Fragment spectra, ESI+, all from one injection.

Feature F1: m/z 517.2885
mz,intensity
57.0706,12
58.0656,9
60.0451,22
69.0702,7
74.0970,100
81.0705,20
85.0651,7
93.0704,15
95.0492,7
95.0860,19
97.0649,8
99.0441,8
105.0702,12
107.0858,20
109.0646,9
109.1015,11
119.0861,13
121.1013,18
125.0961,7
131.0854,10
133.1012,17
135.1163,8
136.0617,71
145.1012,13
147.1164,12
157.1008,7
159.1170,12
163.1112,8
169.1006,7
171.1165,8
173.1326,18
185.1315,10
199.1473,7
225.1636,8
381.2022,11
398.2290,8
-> Low-mass fragments fit 119.0861 C9H11+, 109.1015 C8H13+, 109.0646 C7H9O+, 107.0858 C8H11+, 105.0702 C8H9+, 95.0860 C7H11+, 93.0704 C7H9+, 74.0970 C4H12N+. No formula scored well. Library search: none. RT = 394 s

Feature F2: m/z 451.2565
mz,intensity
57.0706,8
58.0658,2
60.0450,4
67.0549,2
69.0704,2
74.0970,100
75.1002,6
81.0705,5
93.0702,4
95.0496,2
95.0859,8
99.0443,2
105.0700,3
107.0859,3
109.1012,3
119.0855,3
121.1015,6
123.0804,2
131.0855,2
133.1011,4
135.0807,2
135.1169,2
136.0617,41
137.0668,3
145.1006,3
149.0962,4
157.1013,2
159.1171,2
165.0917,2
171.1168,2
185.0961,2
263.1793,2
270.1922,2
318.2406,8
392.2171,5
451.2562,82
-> Low-mass fragments fit 95.0859 C7H11+, 74.0970 C4H12N+. No formula scored well. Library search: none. RT = 374 s

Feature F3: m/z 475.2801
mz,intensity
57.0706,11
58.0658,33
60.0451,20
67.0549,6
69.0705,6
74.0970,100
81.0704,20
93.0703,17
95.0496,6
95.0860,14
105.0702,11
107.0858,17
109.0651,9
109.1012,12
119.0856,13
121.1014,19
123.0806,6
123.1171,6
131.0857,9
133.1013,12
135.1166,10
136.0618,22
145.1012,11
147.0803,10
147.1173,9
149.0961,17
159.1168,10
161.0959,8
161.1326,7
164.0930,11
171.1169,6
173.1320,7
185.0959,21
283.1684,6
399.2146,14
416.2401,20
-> Assigned ions: 185.0959 C13H13O+, 74.0970 C4H12N+, 60.0451 C2H6NO+, 58.0658 C3H8N+. Likely formula C26H38N2O6 ([M+H]+, ion C26H39N2O6+). RT = 388 s.
Ranked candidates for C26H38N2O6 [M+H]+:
  CC(=O)ON=C(C)C1C(C[N+](=O)[O-])CC2C3CC=C4CC(OC(C)=O)CCC4(C)C3CCC21C: 0.38
  CC(=O)C1CCC2C3CCC4=CC(=NOCC(=O)NC(CO)C(=O)O)CCC4(C)C3CCC12C: 0.03
  other: 0.59

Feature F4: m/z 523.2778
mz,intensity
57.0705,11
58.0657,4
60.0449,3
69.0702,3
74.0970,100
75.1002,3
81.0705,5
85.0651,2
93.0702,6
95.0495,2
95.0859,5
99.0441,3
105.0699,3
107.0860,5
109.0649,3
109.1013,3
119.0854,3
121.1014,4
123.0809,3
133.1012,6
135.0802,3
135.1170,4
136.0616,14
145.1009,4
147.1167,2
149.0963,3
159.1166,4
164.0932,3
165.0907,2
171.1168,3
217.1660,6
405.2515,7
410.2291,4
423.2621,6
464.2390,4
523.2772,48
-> Low-mass fragments fit 93.0702 C7H9+, 74.0970 C4H12N+. No formula scored well. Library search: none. RT = 379 s

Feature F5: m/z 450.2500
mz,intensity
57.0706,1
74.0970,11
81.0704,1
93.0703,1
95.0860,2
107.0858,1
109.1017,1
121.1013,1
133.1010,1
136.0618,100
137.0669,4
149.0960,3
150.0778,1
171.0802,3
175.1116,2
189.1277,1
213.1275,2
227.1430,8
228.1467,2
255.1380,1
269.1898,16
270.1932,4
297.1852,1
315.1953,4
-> No formula scored well. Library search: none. RT = 390 s

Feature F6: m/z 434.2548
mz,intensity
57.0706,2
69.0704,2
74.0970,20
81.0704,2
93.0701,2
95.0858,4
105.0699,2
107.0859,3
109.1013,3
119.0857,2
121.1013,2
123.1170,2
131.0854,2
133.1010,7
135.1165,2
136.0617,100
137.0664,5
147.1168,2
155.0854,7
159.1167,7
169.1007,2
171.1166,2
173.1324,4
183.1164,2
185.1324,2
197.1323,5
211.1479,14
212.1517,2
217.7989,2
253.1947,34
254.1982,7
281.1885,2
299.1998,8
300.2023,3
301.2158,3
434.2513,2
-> Low-mass fragments fit 155.0854 C12H11+, 74.0970 C4H12N+. No formula scored well. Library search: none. RT = 374 s

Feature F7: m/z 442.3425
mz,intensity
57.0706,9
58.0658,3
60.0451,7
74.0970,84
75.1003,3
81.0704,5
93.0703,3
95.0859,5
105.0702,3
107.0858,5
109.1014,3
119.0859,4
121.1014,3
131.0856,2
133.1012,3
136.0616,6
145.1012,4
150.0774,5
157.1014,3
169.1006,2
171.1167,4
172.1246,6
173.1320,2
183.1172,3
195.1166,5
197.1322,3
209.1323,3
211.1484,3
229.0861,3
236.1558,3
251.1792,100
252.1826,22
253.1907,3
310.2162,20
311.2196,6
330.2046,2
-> Low-mass fragments fit 81.0704 C6H9+. No formula scored well. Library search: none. RT = 403 s

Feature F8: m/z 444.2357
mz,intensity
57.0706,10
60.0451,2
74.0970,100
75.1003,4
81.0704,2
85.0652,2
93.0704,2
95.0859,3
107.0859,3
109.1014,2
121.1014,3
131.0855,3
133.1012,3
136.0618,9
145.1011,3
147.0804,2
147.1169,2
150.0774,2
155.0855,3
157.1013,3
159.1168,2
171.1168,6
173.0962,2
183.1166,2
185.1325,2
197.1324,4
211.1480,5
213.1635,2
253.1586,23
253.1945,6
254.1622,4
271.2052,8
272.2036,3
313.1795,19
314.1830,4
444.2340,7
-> Tentative composition C23H35NNaO6+. Another ion of the same compound would help confirm this. RT = 391 s

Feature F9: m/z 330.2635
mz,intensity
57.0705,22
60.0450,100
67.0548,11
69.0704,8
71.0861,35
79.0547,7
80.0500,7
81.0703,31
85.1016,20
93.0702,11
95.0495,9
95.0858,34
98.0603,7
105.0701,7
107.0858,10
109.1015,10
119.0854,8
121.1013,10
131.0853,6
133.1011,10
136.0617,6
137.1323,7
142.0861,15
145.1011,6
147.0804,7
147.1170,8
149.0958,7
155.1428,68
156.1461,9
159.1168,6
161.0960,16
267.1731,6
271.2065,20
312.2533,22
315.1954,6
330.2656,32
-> Neutral losses: H2O to 312.2533. Likely formula C18H35NO4 ([M+H]+, ion C18H36NO4+). RT = 378 s

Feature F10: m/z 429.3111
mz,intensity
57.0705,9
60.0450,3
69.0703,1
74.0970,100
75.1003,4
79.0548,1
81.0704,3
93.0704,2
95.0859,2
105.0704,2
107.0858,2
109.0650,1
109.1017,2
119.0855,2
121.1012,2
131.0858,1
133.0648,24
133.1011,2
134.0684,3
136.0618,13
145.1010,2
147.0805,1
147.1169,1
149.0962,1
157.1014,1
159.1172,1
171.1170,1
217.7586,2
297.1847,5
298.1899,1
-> Tentative composition C26H41N2O3+. Another ion of the same compound would help confirm this. RT = 385 s

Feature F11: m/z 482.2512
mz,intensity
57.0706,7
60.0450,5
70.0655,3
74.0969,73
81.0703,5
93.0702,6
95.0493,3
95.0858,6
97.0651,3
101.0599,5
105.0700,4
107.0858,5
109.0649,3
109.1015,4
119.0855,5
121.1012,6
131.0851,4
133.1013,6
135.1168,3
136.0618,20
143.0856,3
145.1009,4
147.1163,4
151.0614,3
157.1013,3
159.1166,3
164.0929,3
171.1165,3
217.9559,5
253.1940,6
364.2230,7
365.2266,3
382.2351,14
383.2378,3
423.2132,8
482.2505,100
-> Tentative composition C26H37NNaO6+. Another ion of the same compound would help confirm this. RT = 374 s

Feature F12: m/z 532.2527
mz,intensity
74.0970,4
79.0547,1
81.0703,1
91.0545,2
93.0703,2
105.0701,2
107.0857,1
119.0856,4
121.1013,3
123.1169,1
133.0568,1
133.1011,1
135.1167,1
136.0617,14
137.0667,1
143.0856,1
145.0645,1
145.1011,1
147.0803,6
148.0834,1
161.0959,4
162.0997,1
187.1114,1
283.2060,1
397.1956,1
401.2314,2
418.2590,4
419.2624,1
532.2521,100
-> Low-mass fragments fit 161.0959 C11H13O+, 147.0803 C10H11O+, 145.0645 C10H9O+, 119.0856 C9H11+, 105.0701 C8H9+, 93.0703 C7H9+, 91.0545 C7H7+, 74.0970 C4H12N+. No formula scored well. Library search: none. RT = 375 s

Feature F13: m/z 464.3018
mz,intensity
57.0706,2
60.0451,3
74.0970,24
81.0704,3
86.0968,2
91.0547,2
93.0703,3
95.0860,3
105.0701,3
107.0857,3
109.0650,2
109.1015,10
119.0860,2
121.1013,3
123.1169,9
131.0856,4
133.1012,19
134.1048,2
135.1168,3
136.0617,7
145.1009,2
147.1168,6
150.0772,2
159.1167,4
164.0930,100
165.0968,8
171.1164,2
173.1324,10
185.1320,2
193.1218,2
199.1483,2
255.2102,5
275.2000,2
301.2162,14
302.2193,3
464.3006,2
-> Low-mass fragments fit 164.0930 C7H10N5+, 109.1015 C8H13+. Formula candidates: C27H38N5O2+ (score 0.37, explains 77%). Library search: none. RT = 388 s

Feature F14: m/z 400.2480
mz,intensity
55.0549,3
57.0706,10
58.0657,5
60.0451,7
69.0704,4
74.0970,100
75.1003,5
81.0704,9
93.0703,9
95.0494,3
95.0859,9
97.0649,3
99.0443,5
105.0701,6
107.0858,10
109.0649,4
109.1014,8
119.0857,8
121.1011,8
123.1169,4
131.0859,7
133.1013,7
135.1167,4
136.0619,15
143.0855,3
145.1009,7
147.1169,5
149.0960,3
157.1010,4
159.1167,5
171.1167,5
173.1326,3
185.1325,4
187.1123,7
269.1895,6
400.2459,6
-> Formula candidates: C24H34NO4+ (score 0.86, explains 84%). The first would be C24H33NO4 as [M+H]+. Assuming C24H34NO4+: fragment formulas: 107.0858 C8H11+, 95.0859 C7H11+, 74.0970 C4H12N+, 57.0706 C4H9+. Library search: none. RT = 380 s

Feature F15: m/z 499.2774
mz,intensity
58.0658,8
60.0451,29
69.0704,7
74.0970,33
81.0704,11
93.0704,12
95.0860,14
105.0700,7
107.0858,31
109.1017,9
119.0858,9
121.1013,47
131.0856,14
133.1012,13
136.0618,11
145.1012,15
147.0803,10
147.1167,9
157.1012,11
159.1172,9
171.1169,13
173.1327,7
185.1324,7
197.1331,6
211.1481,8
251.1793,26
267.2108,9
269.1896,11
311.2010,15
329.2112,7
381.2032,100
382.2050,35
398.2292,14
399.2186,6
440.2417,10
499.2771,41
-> Low-mass fragments fit 147.0803 C10H11O+, 119.0858 C9H11+, 109.1017 C8H13+, 107.0858 C8H11+, 95.0860 C7H11+, 93.0704 C7H9+, 81.0704 C6H9+, 74.0970 C4H12N+. No formula scored well. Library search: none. RT = 403 s

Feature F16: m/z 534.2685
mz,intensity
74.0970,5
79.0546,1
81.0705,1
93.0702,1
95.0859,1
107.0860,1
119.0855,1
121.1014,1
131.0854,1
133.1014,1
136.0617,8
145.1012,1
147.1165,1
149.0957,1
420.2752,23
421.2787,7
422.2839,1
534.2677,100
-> Low-mass fragments fit 74.0970 C4H12N+. No formula scored well. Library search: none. RT = 380 s

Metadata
Source given for the study: environmental samples
Mass spectrometer: Q Exactive HF
Preparation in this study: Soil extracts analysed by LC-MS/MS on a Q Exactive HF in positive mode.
Sample metadata: setting: forest; material: forest soil; method: positive mode LC-MS/MS, Q Exactive HF
Study: Tuebingen Forest Soil Meta-Metabolome
